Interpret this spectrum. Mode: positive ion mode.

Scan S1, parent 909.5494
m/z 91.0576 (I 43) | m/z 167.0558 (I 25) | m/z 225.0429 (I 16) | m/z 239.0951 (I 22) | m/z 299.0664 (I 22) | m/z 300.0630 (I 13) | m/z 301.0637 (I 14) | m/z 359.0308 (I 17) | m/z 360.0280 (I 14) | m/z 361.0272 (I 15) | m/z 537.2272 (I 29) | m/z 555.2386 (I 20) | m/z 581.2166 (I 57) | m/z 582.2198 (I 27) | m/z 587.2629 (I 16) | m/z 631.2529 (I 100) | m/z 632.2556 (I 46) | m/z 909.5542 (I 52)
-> Tentative composition C55H74N4NaO6+. (p = 0.58). Observed at 379 s.
Peak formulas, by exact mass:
239.0951 = C15H13NO2+•
581.2166 = C34H30N4NaO4+
909.5542 = precursor
Ranked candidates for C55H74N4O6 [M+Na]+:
Bacteriochlorophyll B, CC=C1c2cc3[nH]c4c(c3C)C(=O)C(C(=O)OC)c4c3nc(cc4[nH]c(cc(n2)C1C)c(C(C)=O)c4C)C(C)C3CCC(=O)OCC=C(C)CCCC(C)CCCC(C)CCCC(C)C 18%
C=Cc1c(C)c2cc3nc(c4c5[nH]c(cc6nc(cc1[nH]2)C(C)(CC)C6=O)c(C)c5C(=O)C4C(=O)OC)C(CCC(=O)OCC=C(C)CCCC(C)CCCC(C)CCCC(C)C)C3C 3%
C=Cc1c(C)c2cc3nc(c4c5[nH]c(cc6nc(cc1[nH]2)C(CO)=C6CC)c(C)c5C(=O)C4C(=O)OC)C(CCC(=O)OCC=C(C)CCCC(C)CCCC(C)CCCC(C)C)C3C 3%
other 76%

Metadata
Sample origin: Zea mays with Bacillus subtilis
Mass spectrometer: Q-Exactive
Study design: Corn tissue was incubated with Bacillus subtilis and compared with untreated control corn. Plant tissues were dissected and extracted with methanol for untargeted LC-MS/MS profiling, with samples arranged in multi-well plates.
Preparation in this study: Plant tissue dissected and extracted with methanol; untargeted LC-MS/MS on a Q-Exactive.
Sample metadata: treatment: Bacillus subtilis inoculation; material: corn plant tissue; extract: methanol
Data set: Corn-Bacillus Interaction V
Tags: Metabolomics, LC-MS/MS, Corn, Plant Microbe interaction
